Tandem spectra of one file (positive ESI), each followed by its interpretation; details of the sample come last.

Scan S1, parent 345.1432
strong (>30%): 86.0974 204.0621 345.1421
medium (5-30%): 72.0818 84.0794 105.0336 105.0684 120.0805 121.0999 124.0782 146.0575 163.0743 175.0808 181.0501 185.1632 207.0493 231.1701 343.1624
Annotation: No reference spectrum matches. Formula: undetermined. Small ions: 86.0974 C5H12N+, 72.0818 C4H10N+. Often a marker: 86.0974 (leucine or isoleucine immonium); isomers are possible. Elutes at 3.7 min.

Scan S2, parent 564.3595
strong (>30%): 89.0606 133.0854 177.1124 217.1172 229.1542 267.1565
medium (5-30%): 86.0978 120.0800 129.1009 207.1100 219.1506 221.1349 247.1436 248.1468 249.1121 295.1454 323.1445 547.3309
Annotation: Best ion formula, uncertain: C24H54NO13+. Elutes at 3.8 min.
Peaks:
m/z 547.3309 C24H51O13+
m/z 249.1121 C14H17O4+
m/z 177.1124 C8H17O4+
m/z 133.0854 C6H13O3+
m/z 89.0606 C4H9O2+

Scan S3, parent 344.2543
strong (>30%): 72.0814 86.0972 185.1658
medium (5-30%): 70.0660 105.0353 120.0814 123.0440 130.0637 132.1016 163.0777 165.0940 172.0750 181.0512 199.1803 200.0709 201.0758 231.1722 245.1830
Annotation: Best ion formula, uncertain: C17H34N3O4+. This scan alone may not settle the call. Elutes at 3.7 min.
Peaks:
m/z 231.1722 C11H23N2O3+
m/z 199.1803 C11H23N2O+
m/z 185.1658 C10H21N2O+
m/z 181.0512 C9H9O4+
m/z 172.0750 C11H10NO+
m/z 132.1016 C6H14NO2+
m/z 120.0814 C8H10N+
m/z 86.0972 C5H12N+
m/z 72.0814 C4H10N+
m/z 70.0660 C4H8N+
Ranked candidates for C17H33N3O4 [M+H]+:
Leu-Val-Ile, CCC(C)C(NC(=O)C(NC(=O)C(N)CC(C)C)C(C)C)C(=O)O (11%)
Ile-Val-Leu, CCC(C)C(N)C(=O)NC(C(=O)NC(CC(C)C)C(=O)O)C(C)C (4%)
Leu-Val-Leu, CC(C)CC(N)C(=O)NC(C(=O)NC(CC(C)C)C(=O)O)C(C)C (4%)
none of these (81%)

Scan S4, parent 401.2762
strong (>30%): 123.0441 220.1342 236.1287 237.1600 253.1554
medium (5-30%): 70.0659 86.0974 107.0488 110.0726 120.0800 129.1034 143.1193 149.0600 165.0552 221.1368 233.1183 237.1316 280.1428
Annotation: Best ion formula, uncertain: C19H37N4O5+. This scan alone may not settle the call. Elutes at 3.8 min.
Peaks:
m/z 253.1554 C13H21N2O3+
m/z 237.1600 C13H21N2O2+
m/z 220.1342 C13H18NO2+
m/z 165.0552 C9H9O3+
m/z 149.0600 C9H9O2+
m/z 143.1193 C7H15N2O+
m/z 129.1034 C6H13N2O+
m/z 120.0800 C8H10N+
m/z 107.0488 C7H7O+
m/z 86.0974 C5H12N+
m/z 70.0659 C4H8N+

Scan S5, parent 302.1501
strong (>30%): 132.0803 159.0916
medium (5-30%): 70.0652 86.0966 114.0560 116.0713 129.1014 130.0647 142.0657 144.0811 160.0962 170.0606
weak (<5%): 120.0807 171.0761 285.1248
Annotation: [M+H]+ of C16H19N3O3; probably trp-pro, NC(Cc1c[nH]c2ccccc12)C(=O)N1CCCC1C(=O)O or a near isomer. Class: Carboxylic acids and derivatives. Elutes at 3.3 min.
Peaks:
m/z 285.1248 C16H17N2O3+
m/z 171.0761 C7H11N2O3+
m/z 170.0606 C11H8NO+
m/z 159.0916 C10H11N2+
m/z 144.0811 C10H10N+
m/z 142.0657 C10H8N+
m/z 132.0803 C9H10N+
m/z 130.0647 C9H8N+
m/z 129.1014 C6H13N2O+
m/z 120.0807 C8H10N+
m/z 116.0713 C5H10NO2+
m/z 114.0560 C5H8NO2+
m/z 86.0966 C5H12N+
m/z 70.0652 C4H8N+
Ranked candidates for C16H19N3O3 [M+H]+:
trp-pro, NC(Cc1c[nH]c2ccccc12)C(=O)N1CCCC1C(=O)O (82%)
none of these (18%)

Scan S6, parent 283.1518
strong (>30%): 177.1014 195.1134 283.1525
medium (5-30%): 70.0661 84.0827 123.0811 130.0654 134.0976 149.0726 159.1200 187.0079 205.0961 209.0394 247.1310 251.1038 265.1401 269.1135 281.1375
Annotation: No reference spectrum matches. Formula: undetermined. Precursor loses H2O to 265.1401, 2 H2O to 247.1310. Small ions: 134.0976 C9H12N+, 130.0654 C9H8N+, 70.0661 C4H8N+. Often a marker: 130.0654 (indole methylene), 70.0661 (proline immonium); isomers are possible. Elutes at 3.3 min.

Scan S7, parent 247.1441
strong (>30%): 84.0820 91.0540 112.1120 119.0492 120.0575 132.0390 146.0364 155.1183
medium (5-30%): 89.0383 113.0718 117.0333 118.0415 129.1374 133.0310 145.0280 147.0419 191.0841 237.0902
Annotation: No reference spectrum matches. Formula candidates: C14H19N2O2+, score 0.63. Assuming C14H19N2O2+: assigned ions: 155.1183 C8H15N2O+, 145.0280 C9H5O2+, 119.0492 C8H7O+, 117.0333 C8H5O+, 113.0718 C5H9N2O+, 112.1120 C7H14N+, 91.0540 C7H7+, 89.0383 C7H5+, 84.0820 C5H10N+. Elutes at 3.5 min.

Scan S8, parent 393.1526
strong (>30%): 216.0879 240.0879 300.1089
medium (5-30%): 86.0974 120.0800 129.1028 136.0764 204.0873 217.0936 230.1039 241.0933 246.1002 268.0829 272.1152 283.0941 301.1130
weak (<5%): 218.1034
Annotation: Tentatively COC(=O)NC(C(=O)OC)C(O)Cc1c(C)nc2n(C)c3nc[nH]c3c(=O)n12 (C16H20N6O6, [M+H]+). Class: Carboxylic acids and derivatives. Elutes at 3.3 min.
Peaks:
m/z 300.1089 C14H14N5O3+
m/z 136.0764 C8H10NO+
m/z 129.1028 C6H13N2O+
m/z 120.0800 C8H10N+
m/z 86.0974 C5H12N+
Ranked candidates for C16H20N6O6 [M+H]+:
COC(=O)NC(C(=O)OC)C(O)Cc1c(C)nc2n(C)c3nc[nH]c3c(=O)n12 (64%)
COC(=O)NC(CC(O)c1c(C)nc2n(C)c3nc[nH]c3c(=O)n12)C(=O)OC (in silico) (3%)
none of these (33%)

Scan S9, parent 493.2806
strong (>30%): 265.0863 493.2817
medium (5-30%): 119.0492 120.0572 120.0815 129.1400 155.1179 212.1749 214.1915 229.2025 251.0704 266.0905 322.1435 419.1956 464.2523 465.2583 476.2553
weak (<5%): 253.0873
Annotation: Tentatively O=C1C2c3cc(ccc3OC2c2ccc(O)cc2)C2CC(O)=NCCCN1CCCCNCCCN2 or a related isomer (C28H36N4O4, [M+H]+). Elutes at 3.5 min.
Peaks:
m/z 493.2817 C28H37N4O4+ (precursor)
m/z 476.2553 C28H34N3O4+
m/z 464.2523 C27H34N3O4+
m/z 419.1956 C25H27N2O4+
m/z 322.1435 C20H20NO3+
m/z 265.0863 C17H13O3+
m/z 253.0873 C16H13O3+
m/z 251.0704 C16H11O3+
m/z 229.2025 C11H25N4O+
m/z 214.1915 C11H24N3O+
m/z 212.1749 C11H22N3O+
m/z 155.1179 C8H15N2O+
m/z 129.1400 C7H17N2+
m/z 120.0815 C8H10N+
m/z 119.0492 C8H7O+
Ranked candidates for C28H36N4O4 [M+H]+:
O=C1C2c3cc(ccc3OC2c2ccc(O)cc2)C2CC(O)=NCCCN1CCCCNCCCN2 (35%)
O=C1CC2NCCCNCCCCN(CCCN1)C(=O)C=Cc1ccc(O)c(c1)Oc1ccc2cc1 (12%)
O=C1CC2NCCCNCCCCN(CCCN1)C(=O)C1c3c(cccc32)OC1c1ccc(O)cc1 (11%)
O=C1CC2NCCCCNCCCN(CCCN1)C(=O)C1c3cc2ccc3OC1c1ccc(O)cc1 (6%)
none of these (36%)

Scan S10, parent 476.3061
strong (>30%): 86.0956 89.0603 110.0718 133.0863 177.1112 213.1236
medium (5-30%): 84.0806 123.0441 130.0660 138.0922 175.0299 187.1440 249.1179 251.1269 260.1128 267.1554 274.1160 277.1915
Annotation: Best ion formula, uncertain: C20H46NO11+. Elutes at 3.6 min.
Peaks:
m/z 260.1128 C11H18NO6+
m/z 251.1269 C14H19O4+
m/z 177.1112 C8H17O4+
m/z 133.0863 C6H13O3+
m/z 89.0603 C4H9O2+

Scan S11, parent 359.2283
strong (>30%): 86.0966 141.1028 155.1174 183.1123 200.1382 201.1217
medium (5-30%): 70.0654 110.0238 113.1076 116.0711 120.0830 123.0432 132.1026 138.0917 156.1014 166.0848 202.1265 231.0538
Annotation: Tentatively Asn-Ile-Leu, CCC(C)C(NC(=O)C(N)CC(N)=O)C(=O)NC(CC(C)C)C(=O)O or a related isomer (C16H30N4O5, [M+H]+). Elutes at 3.4 min.
Peaks:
m/z 200.1382 C9H18N3O2+
m/z 183.1123 C9H15N2O2+
m/z 156.1014 C8H14NO2+
m/z 155.1174 C8H15N2O+
m/z 141.1028 C7H13N2O+
m/z 138.0917 C8H12NO+
m/z 132.1026 C6H14NO2+
m/z 116.0711 C5H10NO2+
m/z 113.1076 C6H13N2+
m/z 110.0238 C5H4NO2+
m/z 86.0966 C5H12N+
m/z 70.0654 C4H8N+

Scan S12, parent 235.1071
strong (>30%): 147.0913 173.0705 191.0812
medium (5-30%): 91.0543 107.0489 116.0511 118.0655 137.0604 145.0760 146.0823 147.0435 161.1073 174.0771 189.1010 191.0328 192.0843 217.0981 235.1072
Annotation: Tentatively 4-(2-hydroxyethyl)-6,7-dimethyl-1H-quinoxaline-2,3-dione, Cc1cc2[nH]c(=O)c(=O)n(CCO)c2cc1C (C12H14N2O3, [M+H]+). Elutes at 3.7 min.
Peaks:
m/z 235.1072 C12H15N2O3+ (precursor)
m/z 217.0981 C12H13N2O2+
m/z 191.0812 C10H11N2O2+
m/z 189.1010 C11H13N2O+
m/z 173.0705 C10H9N2O+
m/z 161.1073 C10H13N2+
m/z 147.0913 C9H11N2+
m/z 147.0435 C9H7O2+
m/z 145.0760 C9H9N2+
m/z 118.0655 C8H8N+
m/z 107.0489 C7H7O+
m/z 91.0543 C7H7+
Ranked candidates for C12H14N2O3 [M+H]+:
4-(2-hydroxyethyl)-6,7-dimethyl-1H-quinoxaline-2,3-dione, Cc1cc2[nH]c(=O)c(=O)n(CCO)c2cc1C (56%)
none of these (44%)

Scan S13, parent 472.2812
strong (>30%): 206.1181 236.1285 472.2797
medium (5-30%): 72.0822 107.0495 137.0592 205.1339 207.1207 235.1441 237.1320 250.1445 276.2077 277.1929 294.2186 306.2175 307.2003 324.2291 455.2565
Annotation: Best ion formula, uncertain: C26H38N3O5+. Elutes at 3.7 min.
Peaks:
m/z 472.2797 C26H38N3O5+ (precursor)
m/z 455.2565 C26H35N2O5+
m/z 324.2291 C17H30N3O3+
m/z 307.2003 C17H27N2O3+
m/z 306.2175 C17H28N3O2+
m/z 294.2186 C16H28N3O2+
m/z 277.1929 C16H25N2O2+
m/z 276.2077 C16H26N3O+
m/z 250.1445 C14H20NO3+
m/z 236.1285 C13H18NO3+
m/z 235.1441 C13H19N2O2+
m/z 206.1181 C12H16NO2+
m/z 205.1339 C12H17N2O+
m/z 107.0495 C7H7O+
Ranked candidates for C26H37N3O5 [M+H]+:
COc1cc(CCC(=O)NCCCN(CCCCN)C(=O)CCc2ccc(O)cc2)ccc1O (in silico) (7%)
COc1cc(CCC(=O)NCCCCNCCCNC(=O)CCc2ccc(O)cc2)ccc1O (in silico) (3%)
none of these (90%)

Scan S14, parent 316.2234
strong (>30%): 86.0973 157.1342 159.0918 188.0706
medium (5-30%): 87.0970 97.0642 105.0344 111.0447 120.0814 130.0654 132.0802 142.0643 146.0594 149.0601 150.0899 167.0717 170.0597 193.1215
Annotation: Best ion formula, uncertain: C15H30N3O4+. Elutes at 3.6 min.
Peaks:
m/z 193.1215 C12H17O2+
m/z 170.0597 C11H8NO+
m/z 167.0717 C9H11O3+
m/z 159.0918 C10H11N2+
m/z 157.1342 C8H17N2O+
m/z 149.0601 C9H9O2+
m/z 146.0594 C9H8NO+
m/z 142.0643 C10H8N+
m/z 132.0802 C9H10N+
m/z 130.0654 C9H8N+
m/z 120.0814 C8H10N+
m/z 111.0447 C6H7O2+
m/z 105.0344 C7H5O+
m/z 97.0642 C6H9O+
m/z 86.0973 C5H12N+

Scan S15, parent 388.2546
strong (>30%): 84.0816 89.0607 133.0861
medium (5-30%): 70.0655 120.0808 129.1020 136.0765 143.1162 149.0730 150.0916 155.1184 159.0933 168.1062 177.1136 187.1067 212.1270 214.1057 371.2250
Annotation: Best ion formula, uncertain: C16H38NO9+. Elutes at 3.3 min.
Peaks:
m/z 371.2250 C16H35O9+
m/z 212.1270 C11H18NO3+
m/z 177.1136 C8H17O4+
m/z 150.0916 C9H12NO+
m/z 133.0861 C6H13O3+
m/z 89.0607 C4H9O2+

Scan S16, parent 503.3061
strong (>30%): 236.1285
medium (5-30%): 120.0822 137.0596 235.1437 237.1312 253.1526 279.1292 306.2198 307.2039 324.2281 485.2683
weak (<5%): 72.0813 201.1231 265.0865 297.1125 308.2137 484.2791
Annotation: Ion formula C22H47O12+; adduct and structure open. This scan alone may not settle the call. Much of the strong signal is not assigned to this ion. Elutes at 3.7 min.

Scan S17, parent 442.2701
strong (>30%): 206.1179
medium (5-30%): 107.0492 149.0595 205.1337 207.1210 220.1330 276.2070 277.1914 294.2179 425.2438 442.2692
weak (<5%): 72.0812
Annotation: Likely formula C25H35N3O4 ([M+H]+, ion C25H36N3O4+). Class: Phenols. Elutes at 3.6 min.
Peaks:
m/z 442.2692 C25H36N3O4+ (precursor)
m/z 425.2438 C25H33N2O4+
m/z 294.2179 C16H28N3O2+
m/z 277.1914 C16H25N2O2+
m/z 276.2070 C16H26N3O+
m/z 220.1330 C13H18NO2+
m/z 206.1179 C12H16NO2+
m/z 205.1337 C12H17N2O+
m/z 149.0595 C9H9O2+
m/z 107.0492 C7H7O+
m/z 72.0812 C4H10N+
Ranked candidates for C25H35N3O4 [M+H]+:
NCCCCN(CCCNC(=O)CCc1ccc(O)cc1)C(=O)CCc1ccc(O)cc1 (in silico) (11%)
O=C(CCc1ccc(O)cc1)NCCCCNCCCNC(=O)CCc1ccc(O)cc1 (in silico) (5%)
none of these (84%)

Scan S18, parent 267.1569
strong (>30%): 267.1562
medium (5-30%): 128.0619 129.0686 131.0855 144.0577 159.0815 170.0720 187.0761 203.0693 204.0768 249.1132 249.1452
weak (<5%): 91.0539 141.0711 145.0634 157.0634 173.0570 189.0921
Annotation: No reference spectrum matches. Formula: undetermined. Precursor loses H2O to 249.1452. Small ions: 131.0855 C10H11+. Elutes at 3.8 min.

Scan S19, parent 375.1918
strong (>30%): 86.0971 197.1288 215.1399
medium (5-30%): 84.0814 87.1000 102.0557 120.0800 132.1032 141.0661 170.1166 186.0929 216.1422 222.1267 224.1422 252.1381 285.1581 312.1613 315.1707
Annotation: Best ion formula, uncertain: C20H27N2O5+. Elutes at 3.5 min.
Peaks:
m/z 315.1707 C18H23N2O3+
m/z 312.1613 C19H22NO3+
m/z 252.1381 C17H18NO+
m/z 224.1422 C16H18N+
m/z 222.1267 C16H16N+
m/z 215.1399 C10H19N2O3+
m/z 197.1288 C10H17N2O2+
m/z 186.0929 C12H12NO+
m/z 170.1166 C9H16NO2+
m/z 141.0661 C6H9N2O2+
m/z 132.1032 C6H14NO2+
m/z 120.0800 C8H10N+
m/z 102.0557 C4H8NO2+
m/z 86.0971 C5H12N+
m/z 84.0814 C5H10N+

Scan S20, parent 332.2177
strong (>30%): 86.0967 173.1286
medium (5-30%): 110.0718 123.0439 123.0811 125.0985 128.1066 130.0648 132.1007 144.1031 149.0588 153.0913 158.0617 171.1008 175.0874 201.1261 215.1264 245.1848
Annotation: Likely formula C15H29N3O5 ([M+H]+, ion C15H30N3O5+). This scan alone may not settle the call. Elutes at 3.5 min.
Peaks:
m/z 245.1848 C12H25N2O3+
m/z 175.0874 C10H11N2O+
m/z 173.1286 C8H17N2O2+
m/z 171.1008 C9H15O3+
m/z 153.0913 C9H13O2+
m/z 144.1031 C7H14NO2+
m/z 130.0648 C9H8N+
m/z 128.1066 C7H14NO+
m/z 110.0718 C5H8N3+
m/z 86.0967 C5H12N+
Ranked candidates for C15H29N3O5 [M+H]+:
Ser-Ile-Ile, CCC(C)C(NC(=O)C(NC(=O)C(N)CO)C(C)CC)C(=O)O (17%)
Ser-Leu-Leu, CC(C)CC(NC(=O)C(CC(C)C)NC(=O)C(N)CO)C(=O)O (6%)
Ser-Ile-Leu, CCC(C)C(NC(=O)C(N)CO)C(=O)NC(CC(C)C)C(=O)O (6%)
Thr-Val-Leu, CC(C)CC(NC(=O)C(NC(=O)C(N)C(C)O)C(C)C)C(=O)O (5%)
Thr-Val-Ile, CCC(C)C(NC(=O)C(NC(=O)C(N)C(C)O)C(C)C)C(=O)O (5%)
none of these (61%)

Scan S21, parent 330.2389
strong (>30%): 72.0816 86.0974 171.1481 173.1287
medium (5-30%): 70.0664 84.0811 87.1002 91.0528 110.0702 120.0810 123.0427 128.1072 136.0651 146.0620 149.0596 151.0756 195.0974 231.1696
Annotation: Best ion formula, uncertain: C16H32N3O4+. Elutes at 3.3 min.
Peaks:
m/z 231.1696 C11H23N2O3+
m/z 173.1287 C8H17N2O2+
m/z 171.1481 C9H19N2O+
m/z 151.0756 C9H11O2+
m/z 149.0596 C9H9O2+
m/z 128.1072 C7H14NO+
m/z 120.0810 C8H10N+
m/z 110.0702 C5H8N3+
m/z 86.0974 C5H12N+
m/z 84.0811 C5H10N+
m/z 72.0816 C4H10N+
m/z 70.0664 C4H8N+
Ranked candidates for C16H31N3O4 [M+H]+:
Val-Val-Ile, CCC(C)C(NC(=O)C(NC(=O)C(N)C(C)C)C(C)C)C(=O)O (10%)
Val-Val-Leu, CC(C)CC(NC(=O)C(NC(=O)C(N)C(C)C)C(C)C)C(=O)O (5%)
Ile-Val-Val, CCC(C)C(N)C(=O)NC(C(=O)NC(C(=O)O)C(C)C)C(C)C (4%)
none of these (81%)

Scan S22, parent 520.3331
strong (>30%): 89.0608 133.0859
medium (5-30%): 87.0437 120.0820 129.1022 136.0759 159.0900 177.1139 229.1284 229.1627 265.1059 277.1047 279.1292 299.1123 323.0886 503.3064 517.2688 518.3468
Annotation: Best ion formula, uncertain: C22H50NO12+. Class: Organooxygen compounds. Elutes at 3.7 min.
Peaks:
m/z 503.3064 C22H47O12+
m/z 265.1059 C14H17O5+
m/z 133.0859 C6H13O3+
m/z 89.0608 C4H9O2+
m/z 87.0437 C4H7O2+

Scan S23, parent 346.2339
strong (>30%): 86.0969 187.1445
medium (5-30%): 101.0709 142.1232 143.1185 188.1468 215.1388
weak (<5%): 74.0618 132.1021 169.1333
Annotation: Tentatively Thr-Ile-Leu, CCC(C)C(NC(=O)C(N)C(C)O)C(=O)NC(CC(C)C)C(=O)O or a related isomer (C16H31N3O5, [M+H]+). Class: Polypeptides. Elutes at 3.5 min.
Peaks:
m/z 215.1388 C10H19N2O3+
m/z 187.1445 C9H19N2O2+
m/z 169.1333 C9H17N2O+
m/z 143.1185 C7H15N2O+
m/z 142.1232 C8H16NO+
m/z 132.1021 C6H14NO2+
m/z 101.0709 C4H9N2O+
m/z 86.0969 C5H12N+
Ranked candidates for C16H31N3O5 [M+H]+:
Thr-Ile-Leu, CCC(C)C(NC(=O)C(N)C(C)O)C(=O)NC(CC(C)C)C(=O)O (8%)
Thr-Ile-Ile, CCC(C)C(NC(=O)C(NC(=O)C(N)C(C)O)C(C)CC)C(=O)O (5%)
Thr-Leu-Leu, CC(C)CC(NC(=O)C(CC(C)C)NC(=O)C(N)C(C)O)C(=O)O (5%)
Thr-Leu-Ile, CCC(C)C(NC(=O)C(CC(C)C)NC(=O)C(N)C(C)O)C(=O)O (4%)
none of these (78%)

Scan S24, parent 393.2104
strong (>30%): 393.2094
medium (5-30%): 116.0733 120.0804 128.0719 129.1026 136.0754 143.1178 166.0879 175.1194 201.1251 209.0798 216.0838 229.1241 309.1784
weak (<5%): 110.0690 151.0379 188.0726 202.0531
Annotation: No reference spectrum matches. Formula: undetermined. Small ions: 128.0719 C6H10NO2+. Elutes at 3.4 min.

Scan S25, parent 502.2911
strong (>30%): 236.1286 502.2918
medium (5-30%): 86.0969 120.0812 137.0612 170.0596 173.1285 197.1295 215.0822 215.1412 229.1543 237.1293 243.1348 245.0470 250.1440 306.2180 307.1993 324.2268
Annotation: Best ion formula, uncertain: C27H40N3O6+. Elutes at 3.8 min.
Peaks:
m/z 502.2918 C27H40N3O6+ (precursor)
m/z 324.2268 C17H30N3O3+
m/z 306.2180 C17H28N3O2+
m/z 250.1440 C14H20NO3+
m/z 243.1348 C11H19N2O4+
m/z 236.1286 C13H18NO3+
m/z 229.1543 C11H21N2O3+
m/z 215.0822 C12H11N2O2+
m/z 197.1295 C10H17N2O2+
m/z 173.1285 C8H17N2O2+
m/z 170.0596 C11H8NO+
m/z 120.0812 C8H10N+
m/z 86.0969 C5H12N+

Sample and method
Organism: Homo sapiens
Instrument: maXis
Extract: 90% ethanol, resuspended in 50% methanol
Material: feces (swab extract)
Method: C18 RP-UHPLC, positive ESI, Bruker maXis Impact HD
Title: feeding study
Accession: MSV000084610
